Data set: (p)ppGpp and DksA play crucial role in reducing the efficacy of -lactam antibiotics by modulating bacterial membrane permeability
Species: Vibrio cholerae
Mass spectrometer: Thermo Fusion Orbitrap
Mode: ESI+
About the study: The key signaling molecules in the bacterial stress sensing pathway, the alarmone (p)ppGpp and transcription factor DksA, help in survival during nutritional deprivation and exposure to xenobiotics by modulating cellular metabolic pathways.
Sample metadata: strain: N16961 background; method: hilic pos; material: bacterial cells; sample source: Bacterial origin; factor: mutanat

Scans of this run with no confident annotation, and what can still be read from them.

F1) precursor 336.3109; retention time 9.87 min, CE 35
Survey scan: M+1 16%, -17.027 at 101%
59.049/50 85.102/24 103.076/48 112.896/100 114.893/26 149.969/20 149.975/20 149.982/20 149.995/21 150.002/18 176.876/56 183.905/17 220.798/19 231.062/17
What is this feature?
Tentative composition C18H42NO4+. Some main peaks are unassigned, so the spectrum may be mixed.

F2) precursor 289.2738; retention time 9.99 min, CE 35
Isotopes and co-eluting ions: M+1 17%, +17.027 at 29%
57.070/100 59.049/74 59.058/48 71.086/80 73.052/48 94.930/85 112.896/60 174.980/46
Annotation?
Ion C17H37O3+, likely [M+H]+ of C17H36O3; structure open. Some main peaks are unassigned, so the spectrum may be mixed.

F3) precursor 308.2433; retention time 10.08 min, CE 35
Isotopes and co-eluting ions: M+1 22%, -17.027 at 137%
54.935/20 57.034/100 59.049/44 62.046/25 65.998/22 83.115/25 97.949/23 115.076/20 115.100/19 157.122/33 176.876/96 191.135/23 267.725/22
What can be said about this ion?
Tentative composition C15H34NO5+. (p = 0.57).
Peak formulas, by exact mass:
  157.122 C9H17O2+
  115.076 C6H11O2+
  59.049 C3H7O+
  57.034 C3H5O+

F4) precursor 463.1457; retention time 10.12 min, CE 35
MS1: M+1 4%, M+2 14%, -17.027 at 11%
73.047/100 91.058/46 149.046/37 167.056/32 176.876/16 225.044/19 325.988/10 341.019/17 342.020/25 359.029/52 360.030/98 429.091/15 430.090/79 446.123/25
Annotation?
Reads as siloxane background ion. (p = 0.95)

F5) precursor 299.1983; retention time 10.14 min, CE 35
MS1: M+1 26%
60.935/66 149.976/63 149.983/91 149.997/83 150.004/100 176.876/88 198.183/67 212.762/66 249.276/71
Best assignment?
The ion is C15H32KO3+. Another ion of the same compound would help confirm this. Some main peaks are unassigned, so the spectrum may be mixed.

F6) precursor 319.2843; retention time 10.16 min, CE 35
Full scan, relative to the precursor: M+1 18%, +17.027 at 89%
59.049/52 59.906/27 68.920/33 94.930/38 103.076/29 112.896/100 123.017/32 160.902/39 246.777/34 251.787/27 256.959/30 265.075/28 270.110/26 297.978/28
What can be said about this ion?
Tentative composition C18H39O4+. Another ion of the same compound would help confirm this. Some main peaks are unassigned, so the spectrum may be mixed.

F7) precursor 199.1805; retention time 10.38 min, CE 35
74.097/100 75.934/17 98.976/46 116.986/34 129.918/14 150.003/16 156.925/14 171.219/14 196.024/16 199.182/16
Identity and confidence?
The ion is C11H23N2O+. This scan alone may not settle the call. Some main peaks are unassigned, so the spectrum may be mixed. The spectrum may be mixed.

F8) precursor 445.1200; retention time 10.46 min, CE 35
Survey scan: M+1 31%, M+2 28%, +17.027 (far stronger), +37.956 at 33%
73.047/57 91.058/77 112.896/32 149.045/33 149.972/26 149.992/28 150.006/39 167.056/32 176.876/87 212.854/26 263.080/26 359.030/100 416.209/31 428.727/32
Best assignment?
Reads as siloxane background ion. (p = 0.95)

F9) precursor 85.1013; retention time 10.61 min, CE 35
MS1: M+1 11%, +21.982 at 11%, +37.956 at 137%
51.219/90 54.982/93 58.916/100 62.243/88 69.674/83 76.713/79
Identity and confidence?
The ion is C6H13+. Possibly formed in the source. Some main peaks are unassigned, so the spectrum may be mixed.

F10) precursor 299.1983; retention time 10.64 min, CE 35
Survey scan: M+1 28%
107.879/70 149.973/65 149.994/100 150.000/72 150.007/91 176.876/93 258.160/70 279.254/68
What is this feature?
The ion is C15H32KO3+. Another ion of the same compound would help confirm this. Some main peaks are unassigned, so the spectrum may be mixed.

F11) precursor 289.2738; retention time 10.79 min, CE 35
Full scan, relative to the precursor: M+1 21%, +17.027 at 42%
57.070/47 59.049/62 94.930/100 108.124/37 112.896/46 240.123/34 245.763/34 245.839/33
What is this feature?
Tentative composition C17H37O3+. This scan alone may not settle the call. Some main peaks are unassigned, so the spectrum may be mixed.

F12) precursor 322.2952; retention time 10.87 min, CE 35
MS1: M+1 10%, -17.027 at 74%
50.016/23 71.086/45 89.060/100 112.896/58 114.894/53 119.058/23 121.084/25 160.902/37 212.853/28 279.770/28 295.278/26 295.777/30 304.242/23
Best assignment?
No confident formula. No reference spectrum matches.

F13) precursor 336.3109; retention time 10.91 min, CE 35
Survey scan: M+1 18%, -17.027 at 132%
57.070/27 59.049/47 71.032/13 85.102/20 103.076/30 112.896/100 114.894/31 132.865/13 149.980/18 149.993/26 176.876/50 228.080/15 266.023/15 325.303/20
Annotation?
Ion C18H42NO4+, likely [M+NH4]+ of C18H38O4; structure open. Some main peaks are unassigned, so the spectrum may be mixed.

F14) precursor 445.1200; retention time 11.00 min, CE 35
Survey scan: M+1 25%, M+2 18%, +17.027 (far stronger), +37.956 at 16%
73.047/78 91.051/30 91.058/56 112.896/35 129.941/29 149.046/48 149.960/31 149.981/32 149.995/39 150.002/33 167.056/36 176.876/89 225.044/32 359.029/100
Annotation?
Reads as siloxane background ion. (p = 0.95)

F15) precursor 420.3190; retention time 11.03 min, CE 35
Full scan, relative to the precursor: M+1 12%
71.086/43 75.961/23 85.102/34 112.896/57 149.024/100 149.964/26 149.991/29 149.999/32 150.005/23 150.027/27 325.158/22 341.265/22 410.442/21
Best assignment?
The ion is C26H43O4+. What was isolated is the M+1 isotope of that ion.
